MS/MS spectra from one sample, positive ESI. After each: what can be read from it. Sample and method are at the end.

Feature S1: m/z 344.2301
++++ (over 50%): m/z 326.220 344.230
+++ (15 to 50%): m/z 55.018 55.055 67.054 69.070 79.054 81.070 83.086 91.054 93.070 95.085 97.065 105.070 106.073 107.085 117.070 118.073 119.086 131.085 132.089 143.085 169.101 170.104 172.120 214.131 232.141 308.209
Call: The ion is C22H31O3+. The selected precursor is its M+1 isotope peak. Eluted at 360 s.

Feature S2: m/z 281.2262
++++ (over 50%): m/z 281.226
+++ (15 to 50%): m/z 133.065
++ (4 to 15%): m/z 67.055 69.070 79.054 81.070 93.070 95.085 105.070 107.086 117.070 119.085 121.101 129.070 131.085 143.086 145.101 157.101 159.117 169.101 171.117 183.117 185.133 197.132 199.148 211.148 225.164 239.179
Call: The ion is C21H29+. A better scan would help confirm this. Eluted at 362 s.
Peak formulas, by exact mass: 67.055 = C5H7+ | 69.070 = C5H9+ | 79.054 = C6H7+ | 81.070 = C6H9+ | 93.070 = C7H9+ | 95.085 = C7H11+ | 105.070 = C8H9+ | 107.086 = C8H11+ | 117.070 = C9H9+ | 119.085 = C9H11+ | 129.070 = C10H9+ | 131.085 = C10H11+ | 143.086 = C11H11+ | 145.101 = C11H13+ | 157.101 = C12H13+ | 159.117 = C12H15+ | 169.101 = C13H13+ | 171.117 = C13H15+ | 183.117 = C14H15+ (C7H14 lost) | 185.133 = C14H17+ (C7H12 lost) | 197.132 = C15H17+ (C6H12 lost) | 199.148 = C15H19+ (C6H10 lost) | 211.148 = C16H19+ (C5H10 lost) | 225.164 = C17H21+ (C4H8 lost) | 239.179 = C18H23+ (C3H6 lost) | 281.226 = C21H29+ precursor

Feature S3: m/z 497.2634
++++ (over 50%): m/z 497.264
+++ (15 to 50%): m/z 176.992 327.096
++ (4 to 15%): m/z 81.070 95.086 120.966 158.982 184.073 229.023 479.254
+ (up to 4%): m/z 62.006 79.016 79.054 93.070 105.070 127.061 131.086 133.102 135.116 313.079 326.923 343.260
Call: Small ions: 133.102 C10H13+, 105.070 C8H9+, 95.086 C7H11+, 93.070 C7H9+, 81.070 C6H9+, 79.054 C6H7+. Eluted at 367 s.

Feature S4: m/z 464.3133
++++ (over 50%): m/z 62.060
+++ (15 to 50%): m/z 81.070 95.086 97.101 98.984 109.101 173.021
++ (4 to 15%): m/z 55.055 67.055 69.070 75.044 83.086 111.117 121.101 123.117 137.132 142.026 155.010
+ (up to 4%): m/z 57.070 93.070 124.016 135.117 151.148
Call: Tentatively the lipid LPE O-18:2 (C23H46NO6P, [M+H]+). Eluted at 368 s.
Peak formulas, by exact mass: 55.055 = C4H7+ | 62.060 = C2H8NO+ | 67.055 = C5H7+ | 69.070 = C5H9+ | 75.044 = C3H7O2+ | 81.070 = C6H9+ | 83.086 = C6H11+ | 95.086 = C7H11+ | 97.101 = C7H13+ | 98.984 = H4O4P+ | 109.101 = C8H13+ | 111.117 = C8H15+ | 123.117 = C9H15+ | 137.132 = C10H17+ | 142.026 = C2H9NO4P+ | 155.010 = C3H8O5P+ | 173.021 = C3H10O6P+

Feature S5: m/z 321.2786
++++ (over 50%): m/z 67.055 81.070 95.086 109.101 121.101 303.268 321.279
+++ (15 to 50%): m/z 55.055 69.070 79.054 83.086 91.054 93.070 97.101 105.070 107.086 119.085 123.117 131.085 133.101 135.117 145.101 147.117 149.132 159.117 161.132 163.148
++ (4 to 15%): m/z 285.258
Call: Tentatively the lipid FA 21:3 (C21H36O2, [M+H]+). Eluted at 368 s.
Peak formulas, by exact mass: 55.055 = C4H7+ | 67.055 = C5H7+ | 69.070 = C5H9+ | 79.054 = C6H7+ | 81.070 = C6H9+ | 83.086 = C6H11+ | 91.054 = C7H7+ | 93.070 = C7H9+ | 95.086 = C7H11+ | 97.101 = C7H13+ | 105.070 = C8H9+ | 107.086 = C8H11+ | 109.101 = C8H13+ | 119.085 = C9H11+ | 123.117 = C9H15+ | 131.085 = C10H11+ | 133.101 = C10H13+ | 135.117 = C10H15+ | 145.101 = C11H13+ | 147.117 = C11H15+ | 149.132 = C11H17+ | 159.117 = C12H15+ | 161.132 = C12H17+ | 163.148 = C12H19+ | 285.258 = C21H33+ (2 H2O lost) | 303.268 = C21H35O+ (H2O lost) | 321.279 = C21H37O2+ precursor

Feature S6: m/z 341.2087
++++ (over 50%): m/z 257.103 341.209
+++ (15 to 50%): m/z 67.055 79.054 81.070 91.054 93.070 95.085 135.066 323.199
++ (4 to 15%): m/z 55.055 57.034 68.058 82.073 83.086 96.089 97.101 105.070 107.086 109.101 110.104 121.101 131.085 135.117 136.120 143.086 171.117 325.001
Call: Tentative composition C20H30NaO3+. Eluted at 372 s.

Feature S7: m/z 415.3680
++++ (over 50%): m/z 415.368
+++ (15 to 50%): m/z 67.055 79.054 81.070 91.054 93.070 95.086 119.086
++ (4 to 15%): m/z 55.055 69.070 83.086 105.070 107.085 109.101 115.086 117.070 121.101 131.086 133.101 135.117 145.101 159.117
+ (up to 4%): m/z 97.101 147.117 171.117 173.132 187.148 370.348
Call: Tentative composition C27H47N2O+. This ion alone may not settle the call. Eluted at 372 s.
Peak formulas, by exact mass: 55.055 = C4H7+ | 67.055 = C5H7+ | 69.070 = C5H9+ | 79.054 = C6H7+ | 81.070 = C6H9+ | 83.086 = C6H11+ | 91.054 = C7H7+ | 93.070 = C7H9+ | 95.086 = C7H11+ | 97.101 = C7H13+ | 105.070 = C8H9+ | 107.085 = C8H11+ | 109.101 = C8H13+ | 115.086 = C5H11N2O+ | 117.070 = C9H9+ | 119.086 = C9H11+ | 131.086 = C10H11+ | 133.101 = C10H13+ | 135.117 = C10H15+ | 145.101 = C11H13+ | 147.117 = C11H15+ | 159.117 = C12H15+ | 171.117 = C13H15+ | 173.132 = C13H17+ | 187.148 = C14H19+ | 370.348 = C26H44N+ (CH3NO lost) | 415.368 = C27H47N2O+ precursor

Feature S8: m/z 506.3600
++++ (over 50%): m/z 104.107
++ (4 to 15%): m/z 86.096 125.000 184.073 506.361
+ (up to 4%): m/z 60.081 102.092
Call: Probably LPC O-18:2, C26H52NO6P, as [M+H]+. Eluted at 375 s.
Peak formulas, by exact mass: 86.096 = C5H12N+ | 104.107 = C5H14NO+ | 125.000 = C2H6O4P+ | 184.073 = C5H15NO4P+ | 506.361 = C26H53NO6P+ precursor

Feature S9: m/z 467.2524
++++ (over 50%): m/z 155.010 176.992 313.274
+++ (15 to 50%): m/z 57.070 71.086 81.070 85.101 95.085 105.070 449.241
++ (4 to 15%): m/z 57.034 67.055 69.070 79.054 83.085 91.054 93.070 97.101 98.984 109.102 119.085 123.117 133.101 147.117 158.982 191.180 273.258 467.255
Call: Formula candidates: C23H41NaO6P+, score 0.64. The first would be C23H41O6P as [M+Na]+. Under C23H41NaO6P+: main product ions: 449.241 C23H39NaO5P+, 313.274 C19H37O3+, 273.258 C20H33+, 191.180 C14H23+, 176.992 C3H7NaO5P+, 158.982 C3H5NaO4P+, 147.117 C11H15+, 133.101 C10H13+, 123.117 C9H15+, 119.085 C9H11+, 109.102 C8H13+, 105.070 C8H9+, 97.101 C7H13+, 95.085 C7H11+, 93.070 C7H9+, 91.054 C7H7+, 85.101 C6H13+, 83.085 C6H11+, 81.070 C6H9+, 79.054 C6H7+, 71.086 C5H11+, 69.070 C5H9+, 67.055 C5H7+, 57.070 C4H9+, 57.034 C3H5O+. Precursor loses H2O to 449.241. Eluted at 376 s.

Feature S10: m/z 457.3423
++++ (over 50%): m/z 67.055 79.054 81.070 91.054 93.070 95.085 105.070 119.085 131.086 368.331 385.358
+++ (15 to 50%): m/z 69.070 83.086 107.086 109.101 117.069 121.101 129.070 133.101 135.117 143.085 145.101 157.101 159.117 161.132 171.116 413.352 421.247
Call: Tentative composition C28H45N2O3+. Eluted at 377 s.
Peak formulas, by exact mass: 67.055 = C5H7+ | 69.070 = C5H9+ | 79.054 = C6H7+ | 81.070 = C6H9+ | 83.086 = C6H11+ | 91.054 = C7H7+ | 93.070 = C7H9+ | 95.085 = C7H11+ | 105.070 = C8H9+ | 107.086 = C8H11+ | 109.101 = C8H13+ | 117.069 = C9H9+ | 119.085 = C9H11+ | 129.070 = C10H9+ | 131.086 = C10H11+ | 133.101 = C10H13+ | 135.117 = C10H15+ | 143.085 = C11H11+ | 145.101 = C11H13+ | 157.101 = C12H13+ | 159.117 = C12H15+ | 161.132 = C12H17+ | 171.116 = C13H15+ | 368.331 = C26H42N+ (C2H3NO3 lost) | 385.358 = C26H45N2+ (C2O3 lost) | 413.352 = C27H45N2O+ (CO2 lost)

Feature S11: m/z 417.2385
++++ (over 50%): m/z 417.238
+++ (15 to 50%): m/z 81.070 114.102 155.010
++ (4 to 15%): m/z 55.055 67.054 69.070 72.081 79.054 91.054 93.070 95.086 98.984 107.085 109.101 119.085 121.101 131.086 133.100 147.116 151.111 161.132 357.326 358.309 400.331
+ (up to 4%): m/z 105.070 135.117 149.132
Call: Small ions: 161.132 C12H17+, 151.111 C10H15O+, 149.132 C11H17+, 135.117 C10H15+, 131.086 C10H11+, 119.085 C9H11+, 114.102 C5H12N3+, 109.101 C8H13+, 107.085 C8H11+, 105.070 C8H9+, 95.086 C7H11+, 93.070 C7H9+, 91.054 C7H7+, 81.070 C6H9+, 79.054 C6H7+, 72.081 C4H10N+, 69.070 C5H9+, 67.054 C5H7+, 55.055 C4H7+. Commonly read as 91.054 (benzyl or tropylium), though other structures fit. Eluted at 377 s.

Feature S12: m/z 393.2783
++++ (over 50%): m/z 57.070 85.065 157.101 171.117 375.268 393.279
+++ (15 to 50%): m/z 69.070 81.070 95.085 105.070 107.085 143.085 145.101 147.117 159.117 183.117 209.133 365.283
++ (4 to 15%): m/z 93.070 119.085 121.101 155.086 173.096 195.117 197.133 235.148 281.154 289.194
Call: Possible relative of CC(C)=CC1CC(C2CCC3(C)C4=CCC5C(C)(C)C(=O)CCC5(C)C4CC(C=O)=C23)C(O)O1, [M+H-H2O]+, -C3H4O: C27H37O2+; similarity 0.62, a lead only. Formula candidates: C27H37O2+, score 0.82; C19H41N2O4S+, score 0.18. Under C27H37O2+: fragments: 375.268 C27H35O+, 365.283 C26H37O+, 289.194 C22H25+, 281.154 C19H21O2+, 235.148 C18H19+, 209.133 C16H17+, 197.133 C15H17+, 195.117 C15H15+, 183.117 C14H15+, 173.096 C12H13O+, 171.117 C13H15+, 159.117 C12H15+, 157.101 C12H13+, 155.086 C12H11+, 147.117 C11H15+, 145.101 C11H13+, 143.085 C11H11+, 119.085 C9H11+, 107.085 C8H11+, 105.070 C8H9+, 95.085 C7H11+, 93.070 C7H9+, 85.065 C5H9O+, 81.070 C6H9+, 69.070 C5H9+, 57.070 C4H9+. Precursor loses H2O to 375.268, CO to 365.283. Eluted at 380 s.

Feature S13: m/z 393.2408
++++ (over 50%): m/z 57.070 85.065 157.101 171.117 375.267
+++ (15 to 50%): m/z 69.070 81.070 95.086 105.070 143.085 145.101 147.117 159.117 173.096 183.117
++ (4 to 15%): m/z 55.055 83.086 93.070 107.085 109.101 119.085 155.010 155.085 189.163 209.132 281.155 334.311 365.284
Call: Formula candidates: C19H38O6P+, score 0.17. Small ions: 171.117 C13H15+, 159.117 C12H15+, 157.101 C12H13+, 155.085 C12H11+, 147.117 C11H15+, 145.101 C11H13+, 143.085 C11H11+, 119.085 C9H11+, 109.101 C8H13+, 107.085 C8H11+, 105.070 C8H9+, 95.086 C7H11+, 93.070 C7H9+, 85.065 C5H9O+, 83.086 C6H11+, 81.070 C6H9+, 69.070 C5H9+, 57.070 C4H9+, 55.055 C4H7+. Eluted at 380 s.

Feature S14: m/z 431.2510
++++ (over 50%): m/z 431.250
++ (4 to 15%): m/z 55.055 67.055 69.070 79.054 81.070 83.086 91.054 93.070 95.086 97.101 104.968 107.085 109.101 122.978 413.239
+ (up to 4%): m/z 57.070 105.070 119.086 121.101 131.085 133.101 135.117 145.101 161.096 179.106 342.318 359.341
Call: Precursor loses H2O to 413.239. Small ions: 145.101 C11H13+, 135.117 C10H15+, 133.101 C10H13+, 119.086 C9H11+, 109.101 C8H13+, 107.085 C8H11+, 105.070 C8H9+, 97.101 C7H13+, 95.086 C7H11+, 93.070 C7H9+, 91.054 C7H7+, 83.086 C6H11+, 81.070 C6H9+, 79.054 C6H7+, 69.070 C5H9+, 67.055 C5H7+, 57.070 C4H9+, 55.055 C4H7+. Commonly read as 91.054 (benzyl or tropylium), though other structures fit. Eluted at 381 s.

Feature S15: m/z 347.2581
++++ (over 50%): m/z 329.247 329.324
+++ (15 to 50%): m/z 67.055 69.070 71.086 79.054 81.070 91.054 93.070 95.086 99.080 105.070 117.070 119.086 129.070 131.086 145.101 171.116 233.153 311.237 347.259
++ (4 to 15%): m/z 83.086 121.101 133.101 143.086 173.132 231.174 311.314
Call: The ion is C22H35O3+. Eluted at 382 s.
Peak formulas, by exact mass: 67.055 = C5H7+ | 69.070 = C5H9+ | 71.086 = C5H11+ | 79.054 = C6H7+ | 81.070 = C6H9+ | 83.086 = C6H11+ | 91.054 = C7H7+ | 93.070 = C7H9+ | 95.086 = C7H11+ | 99.080 = C6H11O+ | 105.070 = C8H9+ | 117.070 = C9H9+ | 119.086 = C9H11+ | 129.070 = C10H9+ | 131.086 = C10H11+ | 133.101 = C10H13+ | 143.086 = C11H11+ | 145.101 = C11H13+ | 171.116 = C13H15+ | 173.132 = C13H17+ | 231.174 = C16H23O+ | 233.153 = C15H21O2+ | 311.237 = C22H31O+ (2 H2O lost) | 329.247 = C22H33O2+ (H2O lost) | 347.259 = C22H35O3+ precursor

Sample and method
Source given for the study: environmental samples
Instrument: Q Exactive
Preparation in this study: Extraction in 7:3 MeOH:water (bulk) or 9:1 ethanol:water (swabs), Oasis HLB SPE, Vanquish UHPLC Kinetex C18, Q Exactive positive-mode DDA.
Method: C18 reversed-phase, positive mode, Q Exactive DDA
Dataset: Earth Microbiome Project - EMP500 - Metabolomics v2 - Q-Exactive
